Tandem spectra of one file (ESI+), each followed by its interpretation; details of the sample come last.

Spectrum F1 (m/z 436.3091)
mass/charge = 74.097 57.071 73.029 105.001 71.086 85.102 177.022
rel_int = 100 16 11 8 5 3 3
Tentative formulas, best first: C22H46NO5S+ (81% of fragment height); C24H43N3O2P+ (70% of fragment height). If C22H46NO5S+: peaks explained: 105.001 C3H5O2S+, 74.097 C4H12N+, 73.029 C3H5O2+, 71.086 C5H11+, 57.071 C4H9+. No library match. Retention time: 10.1 min.

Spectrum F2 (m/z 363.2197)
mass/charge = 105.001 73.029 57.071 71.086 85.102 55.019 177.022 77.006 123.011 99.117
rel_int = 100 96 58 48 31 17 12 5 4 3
Tentative composition C18H35O5S+. Retention time: 10.1 min.
Structure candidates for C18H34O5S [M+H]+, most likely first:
- CCCCCCCCCCCCOC(=O)CCS(=O)CCC(=O)O (in silico), p=17%
- something else, p=83%
Assigned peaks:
- m/z 177.022 C6H9O4S+
- m/z 105.001 C3H5O2S+
- m/z 85.102 C6H13+
- m/z 77.006 C2H5OS+
- m/z 73.029 C3H5O2+
- m/z 71.086 C5H11+
- m/z 57.071 C4H9+
- m/z 55.019 C3H3O+

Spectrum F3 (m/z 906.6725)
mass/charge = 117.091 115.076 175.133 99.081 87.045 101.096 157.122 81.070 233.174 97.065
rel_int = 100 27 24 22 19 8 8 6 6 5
[M+NH4]+ of C45H92O16, probably CC(O)COC(C)COC(C)COC(C)COC(C)COC(C)COC(C)COC(C)COC(C)COC(C)COC(C)COC(C)COC(C)COC(C)COC(C)CO. Class: Organooxygen compounds. Retention time: 10.1 min.
Structure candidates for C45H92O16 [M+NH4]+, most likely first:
- CC(O)COC(C)COC(C)COC(C)COC(C)COC(C)COC(C)COC(C)COC(C)COC(C)COC(C)COC(C)COC(C)COC(C)COC(C)CO, p=77%
- something else, p=23%
Assigned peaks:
- m/z 175.133 C9H19O3+
- m/z 157.122 C9H17O2+
- m/z 117.091 C6H13O2+
- m/z 115.076 C6H11O2+
- m/z 101.096 C6H13O+
- m/z 99.081 C6H11O+
- m/z 97.065 C6H9O+
- m/z 87.045 C4H7O2+
- m/z 81.070 C6H9+

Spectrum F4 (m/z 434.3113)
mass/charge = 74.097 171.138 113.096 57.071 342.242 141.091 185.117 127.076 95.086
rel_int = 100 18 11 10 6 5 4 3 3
Tentative composition C22H44NO7+. Retention time: 10.1 min.
Assigned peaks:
- m/z 171.138 C10H19O2+
- m/z 141.091 C8H13O2+
- m/z 113.096 C7H13O+
- m/z 57.071 C4H9+

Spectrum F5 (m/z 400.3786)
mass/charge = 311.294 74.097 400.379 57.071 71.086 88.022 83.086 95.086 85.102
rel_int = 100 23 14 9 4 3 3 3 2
C24H50NO3+; most likely C24H50NO3 as [M]+. No structure assigned. Retention time: 10.1 min.

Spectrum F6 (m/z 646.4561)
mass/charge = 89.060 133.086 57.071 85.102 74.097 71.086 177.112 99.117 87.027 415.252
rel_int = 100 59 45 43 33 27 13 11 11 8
Fragments with one fitting formula: 133.086 C6H13O3+, 99.117 C7H15+, 89.060 C4H9O2+, 85.102 C6H13+, 74.097 C4H12N+, 71.086 C5H11+. Often a marker: 133.086 (polyethylene glycol unit), 89.060 (polyethylene glycol unit); isomers are possible. No confident formula. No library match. Retention time: 10.1 min.

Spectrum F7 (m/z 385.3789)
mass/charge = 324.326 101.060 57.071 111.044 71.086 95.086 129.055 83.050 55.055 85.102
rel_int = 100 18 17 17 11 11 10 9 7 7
Fragments with one fitting formula: 129.055 C6H9O3+, 111.044 C6H7O2+, 101.060 C5H9O2+, 95.086 C7H11+, 85.102 C6H13+, 83.050 C5H7O+, 71.086 C5H11+. No confident formula. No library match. Retention time: 10.1 min.

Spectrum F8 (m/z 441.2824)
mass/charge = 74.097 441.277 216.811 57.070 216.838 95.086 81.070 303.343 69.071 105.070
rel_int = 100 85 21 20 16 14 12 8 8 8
Fragments with one fitting formula: 105.070 C8H9+, 95.086 C7H11+, 81.070 C6H9+, 74.097 C4H12N+, 57.070 C4H9+. No confident formula. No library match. Retention time: 10.2 min.

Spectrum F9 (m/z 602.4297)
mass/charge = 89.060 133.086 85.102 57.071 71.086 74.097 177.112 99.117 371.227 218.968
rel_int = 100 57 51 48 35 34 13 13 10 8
Fragments with one fitting formula: 133.086 C6H13O3+, 99.117 C7H15+, 89.060 C4H9O2+, 85.102 C6H13+, 74.097 C4H12N+, 71.086 C5H11+. Often a marker: 133.086 (polyethylene glycol unit), 89.060 (polyethylene glycol unit); isomers are possible. No confident formula. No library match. Retention time: 10.2 min.

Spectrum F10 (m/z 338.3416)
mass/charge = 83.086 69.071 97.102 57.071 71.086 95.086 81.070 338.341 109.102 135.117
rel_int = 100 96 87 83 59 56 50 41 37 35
C22H44NO+; most likely C22H43NO as [M+H]+. No structure assigned. Class: Fatty Acyls. Retention time: 10.2 min.
Assigned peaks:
- m/z 338.341 precursor
- m/z 135.117 C10H15+
- m/z 109.102 C8H13+
- m/z 97.102 C7H13+
- m/z 95.086 C7H11+
- m/z 83.086 C6H11+
- m/z 81.070 C6H9+
- m/z 71.086 C5H11+
- m/z 69.071 C5H9+
- m/z 57.071 C4H9+

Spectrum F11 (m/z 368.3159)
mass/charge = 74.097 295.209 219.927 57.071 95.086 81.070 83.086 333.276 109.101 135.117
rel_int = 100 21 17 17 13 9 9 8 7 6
C22H42NO3+; most likely C22H41NO3 as [M+H]+. No structure assigned. Retention time: 10.2 min.
Assigned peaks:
- m/z 135.117 C10H15+
- m/z 109.101 C8H13+
- m/z 95.086 C7H11+
- m/z 83.086 C6H11+
- m/z 81.070 C6H9+
- m/z 74.097 C4H12N+
- m/z 57.071 C4H9+

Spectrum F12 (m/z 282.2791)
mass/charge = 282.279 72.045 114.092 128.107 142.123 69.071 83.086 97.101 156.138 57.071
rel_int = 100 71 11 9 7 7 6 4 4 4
A weak lead: FA 16:1 amide of dimethylamine, C18H35NO, [M+H]+. Retention time: 10.2 min.
Assigned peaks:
- m/z 282.279 precursor
- m/z 156.138 C9H18NO+
- m/z 142.123 C8H16NO+
- m/z 128.107 C7H14NO+
- m/z 114.092 C6H12NO+
- m/z 97.101 C7H13+
- m/z 83.086 C6H11+
- m/z 72.045 C3H6NO+
- m/z 69.071 C5H9+
- m/z 57.071 C4H9+

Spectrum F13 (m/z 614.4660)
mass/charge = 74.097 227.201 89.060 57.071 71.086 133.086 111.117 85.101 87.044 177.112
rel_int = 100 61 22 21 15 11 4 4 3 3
Fragments with one fitting formula: 133.086 C6H13O3+, 89.060 C4H9O2+, 74.097 C4H12N+, 71.086 C5H11+. Often a marker: 89.060 (polyethylene glycol unit); isomers are possible. No confident formula. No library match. Retention time: 10.2 min.

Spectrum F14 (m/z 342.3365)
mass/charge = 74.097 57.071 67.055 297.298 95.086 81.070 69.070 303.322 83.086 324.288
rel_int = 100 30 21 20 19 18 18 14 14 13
Tentative composition C21H44NO2+. Retention time: 10.2 min.
Assigned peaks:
- m/z 95.086 C7H11+
- m/z 83.086 C6H11+
- m/z 81.070 C6H9+
- m/z 74.097 C4H12N+
- m/z 69.070 C5H9+
- m/z 67.055 C5H7+
- m/z 57.071 C4H9+

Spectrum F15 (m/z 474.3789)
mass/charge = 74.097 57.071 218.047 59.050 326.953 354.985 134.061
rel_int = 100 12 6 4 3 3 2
Tentative formulas, best first: C26H52NO6+ (66% of fragment height). If C26H52NO6+: assigned ions: 74.097 C4H12N+, 57.071 C4H9+. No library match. Retention time: 10.2 min.

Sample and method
Mass spectrometer: Q Exactive HF
Preparation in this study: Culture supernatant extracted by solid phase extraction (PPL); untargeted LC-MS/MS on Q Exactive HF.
Run type: medium control
Extract: solid phase extraction (PPL)
Title: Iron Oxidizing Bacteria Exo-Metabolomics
Tags: Non-targeted Metabolomics, Iron Oxidizing Bacteria, Exo-Metabolome
MassIVE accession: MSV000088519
